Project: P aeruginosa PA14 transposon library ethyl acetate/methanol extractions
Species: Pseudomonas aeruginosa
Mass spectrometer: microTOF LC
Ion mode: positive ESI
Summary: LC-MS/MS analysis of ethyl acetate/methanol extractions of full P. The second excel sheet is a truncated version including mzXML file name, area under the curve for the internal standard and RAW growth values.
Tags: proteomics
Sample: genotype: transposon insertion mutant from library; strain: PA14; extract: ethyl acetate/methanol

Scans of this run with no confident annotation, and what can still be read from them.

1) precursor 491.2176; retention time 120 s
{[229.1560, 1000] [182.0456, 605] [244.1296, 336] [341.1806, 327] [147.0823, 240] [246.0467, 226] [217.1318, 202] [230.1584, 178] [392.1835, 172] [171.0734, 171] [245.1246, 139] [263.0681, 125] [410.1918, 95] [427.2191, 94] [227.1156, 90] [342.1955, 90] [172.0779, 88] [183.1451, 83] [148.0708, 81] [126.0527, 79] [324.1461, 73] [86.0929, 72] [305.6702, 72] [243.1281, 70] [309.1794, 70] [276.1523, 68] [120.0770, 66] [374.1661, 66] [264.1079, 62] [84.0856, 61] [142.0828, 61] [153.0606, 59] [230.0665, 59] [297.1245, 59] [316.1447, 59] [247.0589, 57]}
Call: Likely formula C20H34N4O8S ([M+H]+, ion C20H35N4O8S+). Likely class: Polypeptides.
Peaks: 120.0770 = C3H10N3O2+; 148.0708 = C4H10N3O3+; 172.0779 = C8H14NOS+; 182.0456 = C8H8NO4+; 244.1296 = C10H18N3O4+; 245.1246 = C9H17N4O4+; 342.1955 = C14H32NO6S+; 374.1661 = C17H28NO6S+

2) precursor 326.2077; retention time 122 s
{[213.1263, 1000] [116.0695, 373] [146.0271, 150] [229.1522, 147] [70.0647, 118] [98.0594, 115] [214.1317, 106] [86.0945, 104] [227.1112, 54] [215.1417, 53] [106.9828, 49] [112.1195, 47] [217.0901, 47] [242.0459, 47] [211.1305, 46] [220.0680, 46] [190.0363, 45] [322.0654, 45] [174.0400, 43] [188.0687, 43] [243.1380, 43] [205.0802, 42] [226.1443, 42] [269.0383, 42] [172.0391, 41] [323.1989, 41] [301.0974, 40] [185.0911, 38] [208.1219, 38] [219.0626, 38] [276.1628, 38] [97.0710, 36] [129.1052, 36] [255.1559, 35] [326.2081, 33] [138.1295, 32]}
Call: Best ion formula, uncertain: C16H28N3O4+. This scan alone may not settle the call.
Peaks: 70.0647 = C4H8N+; 86.0945 = C5H12N+; 98.0594 = C5H8NO+; 116.0695 = C5H10NO2+; 172.0391 = C10H6NO2+; 188.0687 = C6H10N3O4+; 213.1263 = C15H17O+; 215.1417 = C15H19O+; 226.1443 = C12H20NO3+; 229.1522 = C11H21N2O3+ (loss of C5H7NO); 326.2081 = precursor
Ranked candidates for C16H27N3O4 [M+H]+: 0.23 Ile-Pro-Pro, CCC(C)C(N)C(=O)N1CCCC1C(=O)N1CCCC1C(=O)O; 0.22 Leu-Pro-Pro, CC(C)CC(N)C(=O)N1CCCC1C(=O)N1CCCC1C(=O)O; 0.55 something else

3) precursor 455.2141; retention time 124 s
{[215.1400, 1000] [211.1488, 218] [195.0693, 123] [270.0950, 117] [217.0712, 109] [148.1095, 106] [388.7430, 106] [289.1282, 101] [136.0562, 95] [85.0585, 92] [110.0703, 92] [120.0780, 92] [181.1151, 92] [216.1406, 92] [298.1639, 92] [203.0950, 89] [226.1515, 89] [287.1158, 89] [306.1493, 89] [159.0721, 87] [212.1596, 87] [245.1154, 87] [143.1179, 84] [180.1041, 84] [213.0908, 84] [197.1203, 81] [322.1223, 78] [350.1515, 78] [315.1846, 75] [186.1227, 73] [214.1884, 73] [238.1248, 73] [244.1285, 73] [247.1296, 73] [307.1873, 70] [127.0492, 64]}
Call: Likely formula C20H30N4O8 ([M+H]+, ion C20H31N4O8+). This scan alone may not settle the call.
Peaks: 110.0703 = C5H8N3+; 127.0492 = C5H7N2O2+; 143.1179 = C7H15N2O+; 186.1227 = C8H16N3O2+; 211.1488 = C16H19+; 213.0908 = C14H13O2+; 215.1400 = C10H19N2O3+; 238.1248 = C16H16NO+; 244.1285 = C10H18N3O4+; 247.1296 = C10H19N2O5+
Ranked candidates for C20H30N4O8 [M+H]+: 0.13 CC(C)C(NC(=O)C1CCCN1C(=O)C(CCC(=O)O)NC(=O)C1CCC(=O)N1)C(=O)O (in silico); 0.87 something else

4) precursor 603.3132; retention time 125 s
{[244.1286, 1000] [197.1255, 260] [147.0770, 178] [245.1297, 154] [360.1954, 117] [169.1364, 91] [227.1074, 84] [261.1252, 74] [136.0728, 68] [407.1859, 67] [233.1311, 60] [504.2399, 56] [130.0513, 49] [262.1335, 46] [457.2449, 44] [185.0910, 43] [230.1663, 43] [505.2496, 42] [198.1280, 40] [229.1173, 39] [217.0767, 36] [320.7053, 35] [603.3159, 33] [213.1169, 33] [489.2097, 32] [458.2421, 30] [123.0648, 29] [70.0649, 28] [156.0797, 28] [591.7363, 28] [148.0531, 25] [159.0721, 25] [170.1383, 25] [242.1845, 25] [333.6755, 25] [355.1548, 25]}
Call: Best ion formula, uncertain: C29H43N6O8+. This scan alone may not settle the call.
Peaks: 130.0513 = C5H8NO3+; 147.0770 = C5H11N2O3+; 185.0910 = C8H13N2O3+; 197.1255 = C5H17N4O4+; 230.1663 = C14H20N3+; 244.1286 = C10H18N3O4+; 262.1335 = C17H16N3+; 603.3159 = precursor
Ranked candidates for C29H42N6O8 [M+H]+: 0.21 CC(C)C(N)C(=O)N1CCCC1C(=O)NC(Cc1ccc(O)cc1)C(=O)N1CCCC1C(=O)NC(CCC(N)=O)C(=O)O; 0.79 something else

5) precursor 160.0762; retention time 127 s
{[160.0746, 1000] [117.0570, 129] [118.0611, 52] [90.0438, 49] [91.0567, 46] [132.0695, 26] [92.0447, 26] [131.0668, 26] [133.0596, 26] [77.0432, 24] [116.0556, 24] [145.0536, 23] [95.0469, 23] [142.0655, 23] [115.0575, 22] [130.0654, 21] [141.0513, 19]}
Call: Composition C10H10NO+; not identified further. This scan alone may not settle the call.

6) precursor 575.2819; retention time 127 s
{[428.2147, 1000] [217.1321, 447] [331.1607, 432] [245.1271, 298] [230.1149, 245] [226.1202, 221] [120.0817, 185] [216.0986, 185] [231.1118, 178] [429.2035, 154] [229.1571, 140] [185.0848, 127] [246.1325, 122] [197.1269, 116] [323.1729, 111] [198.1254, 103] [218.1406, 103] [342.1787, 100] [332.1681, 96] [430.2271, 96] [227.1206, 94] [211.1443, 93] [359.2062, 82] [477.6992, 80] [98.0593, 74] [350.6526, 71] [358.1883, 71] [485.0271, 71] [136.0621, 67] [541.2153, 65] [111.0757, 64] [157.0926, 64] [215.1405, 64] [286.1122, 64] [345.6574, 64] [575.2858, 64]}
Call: Tentatively NC(=O)CCC(NC(=O)C1CCCN1C(=O)C1CCCN1C(=O)C(N)Cc1ccccc1)C(=O)NC(CO)C(=O)O or a related isomer (C27H38N6O8, [M+H]+). Likely class: Polypeptides. This scan alone may not settle the call.
Peaks: 98.0593 = C5H8NO+; 120.0817 = C8H10N+; 211.1443 = C11H19N2O2+; 216.0986 = C8H14N3O4+; 231.1118 = C13H15N2O2+; 575.2858 = precursor
Ranked candidates for C27H38N6O8 [M+H]+: 0.69 NC(=O)CCC(NC(=O)C1CCCN1C(=O)C1CCCN1C(=O)C(N)Cc1ccccc1)C(=O)NC(CO)C(=O)O; 0.31 something else

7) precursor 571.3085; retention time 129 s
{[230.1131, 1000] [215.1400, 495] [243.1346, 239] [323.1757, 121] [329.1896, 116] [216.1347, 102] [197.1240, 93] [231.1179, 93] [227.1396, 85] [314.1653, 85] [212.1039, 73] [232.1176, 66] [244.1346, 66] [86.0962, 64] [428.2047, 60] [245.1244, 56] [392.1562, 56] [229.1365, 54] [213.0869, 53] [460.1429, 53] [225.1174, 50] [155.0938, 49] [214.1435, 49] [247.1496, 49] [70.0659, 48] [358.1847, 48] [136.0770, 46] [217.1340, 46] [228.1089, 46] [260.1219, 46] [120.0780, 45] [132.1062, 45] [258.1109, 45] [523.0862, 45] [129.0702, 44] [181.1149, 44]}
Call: Likely formula C25H42N6O9 ([M+H]+, ion C25H43N6O9+). This scan alone may not settle the call.
Peaks: 70.0659 = C4H8N+; 86.0962 = C5H12N+; 129.0702 = C10H9+; 136.0770 = C8H10NO+; 155.0938 = C6H11N4O+; 197.1240 = C5H17N4O4+; 212.1039 = C9H14N3O3+; 214.1435 = C11H20NO3+; 215.1400 = C10H19N2O3+; 216.1347 = C9H18N3O3+; 217.1340 = C13H17N2O+; 225.1174 = C6H17N4O5+; 227.1396 = C11H19N2O3+; 230.1131 = C9H16N3O4+; 244.1346 = C15H18NO2+; 245.1244 = C9H17N4O4+
Ranked candidates for C25H42N6O9 [M+H]+: 0.40 CCC(C)C(NC(=O)C(N)CCC(=O)O)C(=O)NC(C(=O)N1CCCC1C(=O)NC(CC(N)=O)C(=O)O)C(C)C; 0.60 something else

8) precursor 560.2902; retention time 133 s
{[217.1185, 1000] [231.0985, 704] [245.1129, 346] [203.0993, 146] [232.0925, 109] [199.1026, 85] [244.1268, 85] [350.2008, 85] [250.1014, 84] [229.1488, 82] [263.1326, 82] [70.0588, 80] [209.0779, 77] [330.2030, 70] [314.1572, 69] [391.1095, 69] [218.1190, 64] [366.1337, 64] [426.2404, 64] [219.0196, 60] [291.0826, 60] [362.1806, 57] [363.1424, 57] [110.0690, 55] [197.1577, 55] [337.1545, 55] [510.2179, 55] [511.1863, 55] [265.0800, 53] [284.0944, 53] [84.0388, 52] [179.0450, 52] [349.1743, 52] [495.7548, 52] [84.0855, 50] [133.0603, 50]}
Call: Likely formula C24H41N5O10 ([M+H]+, ion C24H42N5O10+). This scan alone may not settle the call.
Peaks: 133.0603 = C4H9N2O3+; 179.0450 = C8H7N2O3+; 199.1026 = C4H15N4O5+; 209.0779 = C6H13N2O6+; 217.1185 = C9H17N2O4+; 231.0985 = C9H15N2O5+; 232.0925 = C8H14N3O5+; 245.1129 = C10H17N2O5+; 250.1014 = C8H16N3O6+; 263.1326 = C9H19N4O5+; 337.1545 = C15H21N4O5+; 350.2008 = C13H28N5O6+; 363.1424 = C14H23N2O9+; 391.1095 = C13H19N4O10+; 426.2404 = C17H36N3O9+
Ranked candidates for C24H41N5O10 [M+H]+: 0.11 CCC(C)C(NC(=O)C(CCC(=O)O)NC(=O)C(N)C(C)O)C(=O)N1CCCC1C(=O)NC(C(=O)O)C(C)O (in silico); 0.07 CC(C)CC(NC(=O)C(CCC(=O)O)NC(=O)C(N)C(C)O)C(=O)N1CCCC1C(=O)NC(C(=O)O)C(C)O (in silico); 0.82 something else
